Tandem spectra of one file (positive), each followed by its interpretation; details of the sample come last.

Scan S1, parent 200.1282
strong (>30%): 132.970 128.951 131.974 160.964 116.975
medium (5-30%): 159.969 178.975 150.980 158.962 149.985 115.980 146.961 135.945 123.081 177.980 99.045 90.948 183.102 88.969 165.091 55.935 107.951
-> Ion formula probably C10H18NO3+. This spectrum alone may not be enough to confirm it. Some main peaks are unassigned, so the spectrum may be mixed. Retention 2.5 min.

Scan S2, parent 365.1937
strong (>30%): 365.194 [C18H30NaO6+ precursor] 194.115
medium (5-30%): 59.050 [C3H7O+] 95.086 [C7H11+] 90.977 153.127 [C10H17O+] 275.201 165.089 [C8H14NaO2+] 139.112 [C9H15O+] 67.055 [C5H7+] 225.110 [C10H18NaO4+] 137.096 [C9H13O+] 107.086 [C8H11+] 193.122 [C12H17O2+] 93.070 [C7H9+] 293.211 71.086 [C5H11+] 195.119 349.199 91.887 119.086 [C9H11+] 99.044 [C5H7O2+]
-> Ion formula probably C18H30NaO6+. Retention 3.4 min.

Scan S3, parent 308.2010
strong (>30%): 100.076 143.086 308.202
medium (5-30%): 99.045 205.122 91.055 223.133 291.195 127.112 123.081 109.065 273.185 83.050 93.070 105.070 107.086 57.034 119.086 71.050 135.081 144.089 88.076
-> Ranked ion formulas (unconfirmed): C21H26NO+ 0.79. If right, neutral C21H25NO, [M+H]+. Assuming C21H26NO+: fragment formulas: 143.086 C11H11+, 135.081 C9H11O+, 127.112 C8H15O+, 123.081 C8H11O+, 119.086 C9H11+, 109.065 C7H9O+, 107.086 C8H11+, 105.070 C8H9+, 100.076 C5H10NO+, 93.070 C7H9+, 91.055 C7H7+, 88.076 C4H10NO+, 83.050 C5H7O+, 71.050 C4H7O+, 57.034 C3H5O+. Retention 3.8 min.

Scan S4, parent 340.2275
strong (>30%): 58.066 [C3H8N+]
medium (5-30%): 90.977 99.045 [C5H7O2+] 97.065 [C6H9O+] 109.065 [C7H9O+] 149.096 [C10H13O+] 91.888 204.957 109.101 [C8H13+] 135.080 [C9H11O+] 305.174 71.050 [C4H7O+] 145.052 268.211 165.090 123.081 [C8H11O+] 308.924
weak (<5%): 177.091 [C11H13O2+] 188.148 302.773
-> Ion formula probably C22H30NO2+. Retention 3.8 min.
Structure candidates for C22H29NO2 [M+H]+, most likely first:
  0.22 Levopropoxyphene, CCC(=O)OC(Cc1ccccc1)(c1ccccc1)C(C)CN(C)C
  0.78 something else

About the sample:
Source given for the study: Homo sapiens
MS platform: Q Exactive
Study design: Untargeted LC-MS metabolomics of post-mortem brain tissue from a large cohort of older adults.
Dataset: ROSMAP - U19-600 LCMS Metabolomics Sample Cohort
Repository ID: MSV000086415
